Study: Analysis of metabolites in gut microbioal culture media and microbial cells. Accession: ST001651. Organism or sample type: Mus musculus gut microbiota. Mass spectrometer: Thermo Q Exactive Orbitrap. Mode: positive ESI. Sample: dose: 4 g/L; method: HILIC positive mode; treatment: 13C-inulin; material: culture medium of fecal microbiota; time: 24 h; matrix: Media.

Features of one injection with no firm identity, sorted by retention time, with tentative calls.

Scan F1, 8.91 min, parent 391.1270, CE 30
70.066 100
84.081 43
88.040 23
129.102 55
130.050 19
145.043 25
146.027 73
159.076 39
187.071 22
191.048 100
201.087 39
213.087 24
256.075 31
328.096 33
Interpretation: Fragments with one fitting formula: 159.076 C6H11N2O3+, 130.050 C5H8NO3+, 129.102 C6H13N2O+, 88.040 C3H6NO2+, 84.081 C5H10N+, 70.066 C4H8N+. Commonly read as 84.081 (lysine or pipecolate immonium), 70.066 (proline immonium), though other structures fit.

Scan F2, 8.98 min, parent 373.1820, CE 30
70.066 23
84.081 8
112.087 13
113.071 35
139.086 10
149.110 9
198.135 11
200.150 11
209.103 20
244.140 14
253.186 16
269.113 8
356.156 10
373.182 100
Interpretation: Precursor loses NH3 to 356.156, C5H7NO3 to 244.140. Fragments with one fitting formula: 139.086 C7H11N2O+, 113.071 C5H9N2O+, 112.087 C5H10N3+, 84.081 C5H10N+, 70.066 C4H8N+. Commonly read as 84.081 (lysine or pipecolate immonium), 70.066 (proline immonium), though other structures fit. Candidate ion formulas, none certain: C14H25N6O6+ (score 0.26, explains 78%).

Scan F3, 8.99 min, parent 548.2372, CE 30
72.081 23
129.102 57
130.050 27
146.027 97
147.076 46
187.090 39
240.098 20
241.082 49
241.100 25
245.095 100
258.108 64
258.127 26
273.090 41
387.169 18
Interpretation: Fragments with one fitting formula: 147.076 C5H11N2O3+, 130.050 C5H8NO3+, 129.102 C6H13N2O+, 72.081 C4H10N+.

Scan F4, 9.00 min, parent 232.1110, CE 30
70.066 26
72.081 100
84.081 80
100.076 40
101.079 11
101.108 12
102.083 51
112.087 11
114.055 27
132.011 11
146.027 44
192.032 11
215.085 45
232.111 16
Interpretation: Precursor loses NH3 to 215.085. Fragments with one fitting formula: 114.055 C5H8NO2+, 112.087 C5H10N3+, 101.108 C5H13N2+, 100.076 C5H10NO+, 84.081 C5H10N+, 72.081 C4H10N+, 70.066 C4H8N+. Commonly read as 84.081 (lysine or pipecolate immonium), 70.066 (proline immonium), though other structures fit. The spectrum may be mixed.

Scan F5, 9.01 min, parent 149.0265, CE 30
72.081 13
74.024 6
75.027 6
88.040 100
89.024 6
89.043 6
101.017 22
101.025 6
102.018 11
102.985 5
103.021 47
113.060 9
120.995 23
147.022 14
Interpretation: C5H9O3S+; most likely C5H8O3S as [M+H]+. No structure assigned. Some main peaks are unassigned, so the spectrum may be mixed.

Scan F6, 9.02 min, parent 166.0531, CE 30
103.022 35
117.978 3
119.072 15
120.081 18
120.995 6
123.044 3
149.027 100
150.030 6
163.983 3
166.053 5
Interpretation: Tentative composition C5H12NO3S+. This ion alone may not settle the call.
Assigned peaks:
103.022: C4H7OS+ loss of CH5NO2
120.995: C3H5O3S+ loss of C2H7N
149.027: C5H9O3S+ loss of NH3
166.053: C5H12NO3S+ precursor

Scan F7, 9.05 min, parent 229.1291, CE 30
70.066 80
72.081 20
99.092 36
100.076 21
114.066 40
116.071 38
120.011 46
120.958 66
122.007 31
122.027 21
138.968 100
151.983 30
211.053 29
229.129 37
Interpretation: C9H17N4O3+; most likely C9H16N4O3 as [M+H]+. No structure assigned. Some main peaks are unassigned, so the spectrum may be mixed. The spectrum may be mixed.

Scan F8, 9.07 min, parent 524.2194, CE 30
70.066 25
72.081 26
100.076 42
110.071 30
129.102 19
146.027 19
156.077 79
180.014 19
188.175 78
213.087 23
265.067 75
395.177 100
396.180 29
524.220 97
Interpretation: Precursor loses C5H7NO3 to 395.177. Fragments with one fitting formula: 156.077 C6H10N3O2+, 129.102 C6H13N2O+, 110.071 C5H8N3+, 100.076 C5H10NO+, 72.081 C4H10N+, 70.066 C4H8N+. Commonly read as 110.071 (histidine immonium), 70.066 (proline immonium), though other structures fit.

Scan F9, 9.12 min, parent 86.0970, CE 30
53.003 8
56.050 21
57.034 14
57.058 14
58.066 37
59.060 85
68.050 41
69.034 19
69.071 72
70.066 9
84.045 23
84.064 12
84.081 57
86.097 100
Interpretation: C5H12N+; most likely C5H11N as [M+H]+. No structure assigned.

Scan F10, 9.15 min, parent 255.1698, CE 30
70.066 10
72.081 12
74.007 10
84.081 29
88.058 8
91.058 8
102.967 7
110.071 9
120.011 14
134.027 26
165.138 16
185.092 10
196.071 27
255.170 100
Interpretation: Fragments with one fitting formula: 165.138 C10H17N2+, 84.081 C5H10N+, 72.081 C4H10N+, 70.066 C4H8N+. Commonly read as 84.081 (lysine or pipecolate immonium), 70.066 (proline immonium), though other structures fit.

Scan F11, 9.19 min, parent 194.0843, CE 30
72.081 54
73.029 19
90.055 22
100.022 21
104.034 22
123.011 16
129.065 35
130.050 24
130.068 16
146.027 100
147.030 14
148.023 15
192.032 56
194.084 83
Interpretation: Fragments with one fitting formula: 90.055 C3H8NO2+, 73.029 C3H5O2+, 72.081 C4H10N+.

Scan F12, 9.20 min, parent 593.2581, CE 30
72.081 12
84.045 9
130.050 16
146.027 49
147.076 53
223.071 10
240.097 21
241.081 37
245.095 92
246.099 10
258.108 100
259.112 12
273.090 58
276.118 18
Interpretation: Fragments with one fitting formula: 147.076 C5H11N2O3+, 130.050 C5H8NO3+, 84.045 C4H6NO+, 72.081 C4H10N+.

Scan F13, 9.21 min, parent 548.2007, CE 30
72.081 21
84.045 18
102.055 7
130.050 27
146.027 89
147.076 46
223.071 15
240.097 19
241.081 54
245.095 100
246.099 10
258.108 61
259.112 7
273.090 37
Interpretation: Tentative composition C21H34N5O10S+.
Assigned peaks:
72.081: C4H10N+
84.045: C4H6NO+
102.055: C4H8NO2+
130.050: C5H8NO3+
146.027: C5H8NO2S+
147.076: C5H11N2O3+
223.071: C10H11N2O4+
240.097: C10H14N3O4+
241.081: C10H13N2O5+

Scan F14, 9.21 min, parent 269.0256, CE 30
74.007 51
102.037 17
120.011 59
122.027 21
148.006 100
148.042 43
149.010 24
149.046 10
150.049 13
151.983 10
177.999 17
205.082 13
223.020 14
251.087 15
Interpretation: Precursor loses CH2O2 to 223.020.

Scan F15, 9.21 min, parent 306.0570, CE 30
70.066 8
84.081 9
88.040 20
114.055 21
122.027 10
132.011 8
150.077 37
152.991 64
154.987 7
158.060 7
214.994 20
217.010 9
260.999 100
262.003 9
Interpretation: Precursor loses C2H7N to 260.999, C3H9NO2 to 214.994. Fragments with one fitting formula: 114.055 C5H8NO2+, 88.040 C3H6NO2+, 84.081 C5H10N+, 70.066 C4H8N+.
